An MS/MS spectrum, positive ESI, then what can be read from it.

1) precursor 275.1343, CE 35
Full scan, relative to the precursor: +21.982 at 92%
86.060|100 = C4H8NO+, 111.997|24, 150.196|23, 60.044|22 = C2H6NO+, 97.120|22, 106.895|21
Result: Ion C10H19N4O5+, likely [M+H]+ of C10H18N4O5; structure open. This scan alone may not settle the call. tR 663 s.
Possible structures for C10H18N4O5 [M+H]+ (probability): NC(=O)CNC(=O)C1CC(O)CN1C(=O)C(N)CO (in silico), p=0.15 | other, p=0.85

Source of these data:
Organism: Homo sapiens
MS platform: Obitrap ID-X Tribrid
Decomposition stage: Skeletonised
Clinical group: deceased body donor
Method: HILIC, positive ESI, metabolomics
Time: 834 days post-mortem
Material: tibial bone
Data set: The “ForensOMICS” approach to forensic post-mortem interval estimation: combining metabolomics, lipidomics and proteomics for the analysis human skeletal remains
